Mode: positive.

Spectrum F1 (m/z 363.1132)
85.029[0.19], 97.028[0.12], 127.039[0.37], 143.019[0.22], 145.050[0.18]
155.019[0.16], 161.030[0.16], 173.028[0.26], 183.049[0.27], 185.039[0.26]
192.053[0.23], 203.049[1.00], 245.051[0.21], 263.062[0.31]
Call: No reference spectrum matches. No confident formula. Precursor loses C6H12O6 to 183.049. Low-mass fragments fit 127.039 C6H7O3+, 97.028 C5H5O2+, 85.029 C4H5O2+. Eluted at 16 s.

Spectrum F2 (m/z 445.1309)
151.029[0.03], 313.089[0.06] "C12H18NaO8+", 317.085[0.10] "C11H18NaO9+", 318.091[0.03], 417.130[0.05]
445.132[1.00] "C17H26NaO12+ (precursor)"
Call: Ion formula probably C17H26NaO12+. Confidence 0.85. Eluted at 48 s.

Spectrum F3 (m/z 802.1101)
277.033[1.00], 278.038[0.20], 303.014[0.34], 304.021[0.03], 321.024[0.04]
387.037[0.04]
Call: Likely formula C34H24O22 ([M+NH4]+, ion C34H28NO22+). Eluted at 82 s.

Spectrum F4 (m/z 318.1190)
85.028[0.15] "C4H5O2+", 121.028[1.00] "C7H5O2+", 122.032[0.08], 127.037[0.05], 139.039[0.95] "C7H7O3+"
140.040[0.06], 194.998[0.05], 213.009[0.07], 219.018[0.11], 237.032[0.06]
Call: Tentatively Benzoic acid + 1O, O-Hex, O=C(O)c1ccc(OC2OC(CO)C(O)C(O)C2O)cc1 or a related isomer (C13H16O8, [M+NH4]+). Likely class: Organooxygen compounds. Confidence 0.61. Eluted at 91 s.
Ranked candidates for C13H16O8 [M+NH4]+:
- Benzoic acid + 1O, O-Hex, O=C(O)c1ccc(OC2OC(CO)C(O)C(O)C2O)cc1 0.14
- glucosyl salicylate, O=C(OC1OC(CO)C(O)C(O)C1O)c1ccccc1O 0.04
- 1-(4-Hydroxybenzoyl)glucose, O=C(OC1OC(CO)C(O)C(O)C1O)c1ccc(O)cc1 0.04
- other 0.78

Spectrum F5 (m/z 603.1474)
139.037[0.65] "C5H8NaO3+", 140.040[0.08], 236.034[0.09], 291.080[0.08], 311.045[0.10]
313.069[1.00] "C15H14NaO6+", 314.072[0.36], 347.044[0.21], 365.057[0.14], 366.068[0.07]
449.087[0.24] "C24H17O9+", 450.084[0.07], 601.130[0.51], 603.141[0.07] "C30H28NaO12+ (precursor)"
Call: Ion formula probably C30H28NaO12+. A better scan would help confirm this. Confidence 0.78. Eluted at 115 s.

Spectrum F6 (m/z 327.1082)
119.050[0.10] "C8H7O+", 147.044[1.00] "C9H7O2+", 148.047[0.09], 165.055[0.31] "C9H9O3+"
Call: Likely Coumaroyl Hexoside, O=C(C=Cc1ccc(O)cc1)OC1OC(CO)C(O)C(O)C1O or a close isomer (C15H18O8, [M+H]+). Likely class: Cinnamic acids and derivatives. Confidence 0.80. Eluted at 135 s.
Ranked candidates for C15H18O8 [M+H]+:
- Coumaroyl Hexoside, O=C(C=Cc1ccc(O)cc1)OC1OC(CO)C(O)C(O)C1O 0.22
- O=C(O)C=Cc1ccc(OC2OC(CO)C(O)C(O)C2O)cc1 0.07
- O=C(C=Cc1ccccc1O)OC1OC(CO)C(O)C(O)C1O 0.04
- O=C(C=Cc1ccc(O)cc1)OCC1OC(O)C(O)C(O)C1O 0.03
- O=c1ccc2c(o1)CC(OC1OC(CO)C(O)C(O)C1O)C=C2 0.03
- other 0.61

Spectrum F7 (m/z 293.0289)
147.047[0.04], 163.040[0.33] "C9H7O3+", 177.018[0.26] "C9H5O4+", 179.032[0.06], 191.034[0.73] "C10H7O4+"
192.036[0.04], 201.017[0.06], 205.013[0.31], 207.030[0.10], 219.029[1.00] "C11H7O5+"
220.035[0.08], 247.023[0.09], 275.016[0.04], 293.028[0.06] "C13H9O8+ (precursor)"
Call: Likely formula C13H8O8 ([M+H]+, ion C13H9O8+). Confidence 0.85. Eluted at 155 s.
Ranked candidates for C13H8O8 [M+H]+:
- Brevifolincarboxylic acid, O=C1CC(C(=O)O)c2c1oc(=O)c1cc(O)c(O)c(O)c21 0.15
- O=C(O)C1Cc2c(oc(=O)c3cc(O)c(O)c(O)c23)C1=O 0.12
- O=C(O)Cc1c2c3c(cc(O)c(O)c3oc1=O)C(=O)OC2 0.09
- other 0.64

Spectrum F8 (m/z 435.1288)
119.050[0.06] "C8H7O+", 121.028[0.04], 123.044[0.07] "C7H7O2+", 127.039[0.04] "C6H7O3+", 139.038[0.11] "C7H7O3+"
151.040[0.07] "C8H7O3+", 245.083[0.03], 255.068[0.04], 271.060[1.00] "C15H11O5+", 272.063[0.17]
273.075[0.11]
Call: Likely formula C21H22O10 ([M+H]+, ion C21H23O10+). Likely class: Flavonoids. Confidence 0.78. Eluted at 209 s.

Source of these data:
Source given for the study: food metagenome
Instrument: maXis
Preparation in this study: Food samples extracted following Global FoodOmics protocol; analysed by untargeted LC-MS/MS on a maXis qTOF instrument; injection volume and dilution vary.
Material: strawberry
Method: dilution 1x
Data set: GFOP - subsets - Qemistree
